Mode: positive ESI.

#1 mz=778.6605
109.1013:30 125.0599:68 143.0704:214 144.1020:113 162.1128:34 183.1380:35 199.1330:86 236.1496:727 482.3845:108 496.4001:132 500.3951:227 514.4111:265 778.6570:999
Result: Fragments with one fitting formula: 144.1020 C7H14NO2+, 143.0704 C7H11O3+, 125.0599 C7H9O2+. Retention time: 11.6 min.

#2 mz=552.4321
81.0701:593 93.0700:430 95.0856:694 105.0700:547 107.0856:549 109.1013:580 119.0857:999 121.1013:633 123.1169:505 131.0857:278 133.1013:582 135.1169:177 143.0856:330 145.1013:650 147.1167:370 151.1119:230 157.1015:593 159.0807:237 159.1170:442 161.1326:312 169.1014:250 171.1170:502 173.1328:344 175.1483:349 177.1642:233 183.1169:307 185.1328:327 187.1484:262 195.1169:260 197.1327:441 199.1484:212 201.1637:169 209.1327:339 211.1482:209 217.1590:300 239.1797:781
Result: Fragments with one fitting formula: 173.1328 C13H17+, 171.1170 C13H15+, 169.1014 C13H13+, 161.1326 C12H17+, 159.1170 C12H15+, 157.1015 C12H13+, 151.1119 C10H15O+, 147.1167 C11H15+, 145.1013 C11H13+, 143.0856 C11H11+, 135.1169 C10H15+, 133.1013 C10H13+, 131.0857 C10H11+, 123.1169 C9H15+, 121.1013 C9H13+, 119.0857 C9H11+, 109.1013 C8H13+, 107.0856 C8H11+, 105.0700 C8H9+, 95.0856 C7H11+, 93.0700 C7H9+, 81.0701 C6H9+. Formula candidates: C38H54N3+ (score 0.14, explains 100%). Retention time: 11.7 min.

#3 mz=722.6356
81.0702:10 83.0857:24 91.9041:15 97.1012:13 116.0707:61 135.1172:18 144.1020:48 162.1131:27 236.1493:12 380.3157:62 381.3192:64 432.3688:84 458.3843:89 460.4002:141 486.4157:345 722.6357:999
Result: Fragments with one fitting formula: 162.1131 C7H16NO3+, 144.1020 C7H14NO2+, 135.1172 C10H15+, 116.0707 C5H10NO2+, 83.0857 C6H11+. Retention time: 11.7 min.

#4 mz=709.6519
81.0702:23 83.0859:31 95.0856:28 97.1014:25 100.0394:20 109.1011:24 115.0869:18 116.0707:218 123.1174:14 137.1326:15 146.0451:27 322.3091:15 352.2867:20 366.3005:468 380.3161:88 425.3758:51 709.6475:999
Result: Fragments with one fitting formula: 146.0451 C5H8NO4+, 116.0707 C5H10NO2+, 109.1011 C8H13+, 97.1014 C7H13+, 95.0856 C7H11+, 83.0859 C6H11+. Retention time: 11.7 min.

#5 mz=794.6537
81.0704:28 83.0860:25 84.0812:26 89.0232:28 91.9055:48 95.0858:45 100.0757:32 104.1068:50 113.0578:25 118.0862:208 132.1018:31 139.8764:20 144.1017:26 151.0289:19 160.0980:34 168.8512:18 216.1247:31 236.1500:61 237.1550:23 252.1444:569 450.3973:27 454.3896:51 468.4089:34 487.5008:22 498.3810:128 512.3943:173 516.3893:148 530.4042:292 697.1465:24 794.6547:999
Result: Best ion formula, uncertain: C47H88NO8+. Retention time: 11.7 min.
Fragment ions: m/z 81.0704 C6H9+; m/z 83.0860 C6H11+; m/z 84.0812 C5H10N+; m/z 89.0232 C3H5O3+; m/z 95.0858 C7H11+; m/z 100.0757 C5H10NO+; m/z 104.1068 C5H14NO+; m/z 118.0862 C5H12NO2+; m/z 132.1018 C6H14NO2+; m/z 144.1017 C7H14NO2+; m/z 160.0980 C7H14NO3+; m/z 236.1500 C10H22NO5+; m/z 252.1444 C10H22NO6+; m/z 454.3896 C27H52NO4+; m/z 498.3810 C28H52NO6+; m/z 512.3943 C29H54NO6+; m/z 516.3893 C28H54NO7+; m/z 530.4042 C29H56NO7+; m/z 794.6547 C47H88NO8+ (precursor)

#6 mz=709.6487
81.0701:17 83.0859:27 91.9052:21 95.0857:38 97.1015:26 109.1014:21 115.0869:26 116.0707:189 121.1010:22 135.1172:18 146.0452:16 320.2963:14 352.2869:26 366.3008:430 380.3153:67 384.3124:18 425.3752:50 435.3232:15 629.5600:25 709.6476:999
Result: Fragments with one fitting formula: 121.1010 C9H13+, 116.0707 C5H10NO2+, 115.0869 C5H11N2O+, 97.1015 C7H13+, 95.0857 C7H11+, 83.0859 C6H11+. Formula candidates: C43H85N2O5+ (score 0.15, explains 93%). Retention time: 11.7 min.

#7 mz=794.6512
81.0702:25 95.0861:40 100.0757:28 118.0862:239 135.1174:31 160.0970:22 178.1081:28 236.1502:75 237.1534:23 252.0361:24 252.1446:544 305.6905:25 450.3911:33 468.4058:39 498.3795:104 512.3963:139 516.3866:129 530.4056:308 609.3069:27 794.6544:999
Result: Best ion formula, uncertain: C47H88NO8+. Retention time: 11.7 min.
Fragment ions: m/z 81.0702 C6H9+; m/z 95.0861 C7H11+; m/z 100.0757 C5H10NO+; m/z 118.0862 C5H12NO2+; m/z 135.1174 C10H15+; m/z 178.1081 C7H16NO4+; m/z 236.1502 C10H22NO5+; m/z 252.1446 C10H22NO6+; m/z 468.4058 C28H54NO4+; m/z 498.3795 C28H52NO6+; m/z 512.3963 C29H54NO6+; m/z 530.4056 C29H56NO7+; m/z 794.6544 C47H88NO8+ (precursor)

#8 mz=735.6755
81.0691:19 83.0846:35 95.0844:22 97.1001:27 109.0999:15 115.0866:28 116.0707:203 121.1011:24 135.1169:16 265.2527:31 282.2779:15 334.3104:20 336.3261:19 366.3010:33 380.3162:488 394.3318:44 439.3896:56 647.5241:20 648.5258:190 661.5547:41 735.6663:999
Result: Fragments with one fitting formula: 116.0707 C5H10NO2+, 115.0866 C5H11N2O+. Retention time: 11.7 min.

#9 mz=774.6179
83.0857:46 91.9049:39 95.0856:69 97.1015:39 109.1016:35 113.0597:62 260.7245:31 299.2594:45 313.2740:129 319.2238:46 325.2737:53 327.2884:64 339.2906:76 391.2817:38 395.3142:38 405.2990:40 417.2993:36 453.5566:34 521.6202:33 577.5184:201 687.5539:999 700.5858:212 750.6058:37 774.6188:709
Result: Fragments with one fitting formula: 113.0597 C6H9O2+, 95.0856 C7H11+. Retention time: 11.7 min.

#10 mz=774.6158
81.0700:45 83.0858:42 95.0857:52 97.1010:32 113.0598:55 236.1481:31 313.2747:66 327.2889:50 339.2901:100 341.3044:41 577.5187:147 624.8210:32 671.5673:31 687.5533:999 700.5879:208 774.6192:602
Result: Fragments with one fitting formula: 113.0598 C6H9O2+, 95.0857 C7H11+. Retention time: 11.7 min.

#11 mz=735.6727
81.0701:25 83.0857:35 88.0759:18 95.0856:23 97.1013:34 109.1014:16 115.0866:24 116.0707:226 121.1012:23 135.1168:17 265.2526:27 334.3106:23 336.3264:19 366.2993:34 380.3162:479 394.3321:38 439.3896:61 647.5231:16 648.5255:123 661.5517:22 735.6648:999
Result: Fragments with one fitting formula: 116.0707 C5H10NO2+, 115.0866 C5H11N2O+, 97.1013 C7H13+, 83.0857 C6H11+, 81.0701 C6H9+. Retention time: 11.7 min.

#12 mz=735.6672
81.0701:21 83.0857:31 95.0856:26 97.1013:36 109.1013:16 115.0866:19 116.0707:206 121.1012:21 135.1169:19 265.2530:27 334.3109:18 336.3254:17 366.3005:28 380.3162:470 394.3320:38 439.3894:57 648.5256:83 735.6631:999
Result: Fragments with one fitting formula: 116.0707 C5H10NO2+, 97.1013 C7H13+, 95.0856 C7H11+, 83.0857 C6H11+. Retention time: 11.8 min.

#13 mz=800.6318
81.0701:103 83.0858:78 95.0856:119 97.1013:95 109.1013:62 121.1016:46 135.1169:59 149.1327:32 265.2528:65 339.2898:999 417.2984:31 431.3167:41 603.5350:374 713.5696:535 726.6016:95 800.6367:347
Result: Fragments with one fitting formula: 135.1169 C10H15+, 109.1013 C8H13+, 97.1013 C7H13+, 95.0856 C7H11+, 83.0858 C6H11+, 81.0701 C6H9+. Retention time: 11.8 min.

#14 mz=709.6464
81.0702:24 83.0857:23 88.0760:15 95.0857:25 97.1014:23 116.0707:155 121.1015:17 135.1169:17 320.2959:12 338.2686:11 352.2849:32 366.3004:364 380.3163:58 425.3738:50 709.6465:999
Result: Formula candidates: C43H85N2O5+ (score 0.71, explains 91%). If C43H85N2O5+: fragments: 425.3738 C25H49N2O3+, 380.3163 C23H42NO3+, 366.3004 C22H40NO3+, 352.2849 C21H38NO3+, 135.1169 C10H15+, 121.1015 C9H13+, 116.0707 C5H10NO2+, 97.1014 C7H13+, 95.0857 C7H11+, 88.0760 C4H10NO+, 83.0857 C6H11+, 81.0702 C6H9+. Retention time: 11.8 min.

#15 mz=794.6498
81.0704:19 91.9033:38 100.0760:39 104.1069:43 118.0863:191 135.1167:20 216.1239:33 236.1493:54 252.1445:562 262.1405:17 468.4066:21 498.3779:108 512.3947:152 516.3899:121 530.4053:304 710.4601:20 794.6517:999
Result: Best ion formula, uncertain: C47H88NO8+. Retention time: 11.8 min.
Fragment ions: m/z 100.0760 C5H10NO+; m/z 104.1069 C5H14NO+; m/z 118.0863 C5H12NO2+; m/z 216.1239 C10H18NO4+; m/z 236.1493 C10H22NO5+; m/z 252.1445 C10H22NO6+; m/z 498.3779 C28H52NO6+; m/z 512.3947 C29H54NO6+; m/z 516.3899 C28H54NO7+; m/z 530.4053 C29H56NO7+; m/z 794.6517 C47H88NO8+ (precursor)

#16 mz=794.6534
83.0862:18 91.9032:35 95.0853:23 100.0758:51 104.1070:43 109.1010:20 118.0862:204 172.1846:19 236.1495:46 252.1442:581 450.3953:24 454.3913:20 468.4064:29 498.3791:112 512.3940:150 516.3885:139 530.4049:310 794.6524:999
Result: Best ion formula, uncertain: C47H88NO8+. Retention time: 11.8 min.
Fragment ions: m/z 100.0758 C5H10NO+; m/z 104.1070 C5H14NO+; m/z 118.0862 C5H12NO2+; m/z 236.1495 C10H22NO5+; m/z 252.1442 C10H22NO6+; m/z 450.3953 C28H52NO3+; m/z 468.4064 C28H54NO4+; m/z 498.3791 C28H52NO6+; m/z 512.3940 C29H54NO6+; m/z 516.3885 C28H54NO7+; m/z 530.4049 C29H56NO7+; m/z 794.6524 C47H88NO8+ (precursor)

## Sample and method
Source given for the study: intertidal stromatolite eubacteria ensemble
Instrument: Q Exactive
Preparation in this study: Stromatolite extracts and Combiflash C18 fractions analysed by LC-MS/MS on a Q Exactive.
Sample: material: stromatolite; flag: 7; setting: intertidal pool
Data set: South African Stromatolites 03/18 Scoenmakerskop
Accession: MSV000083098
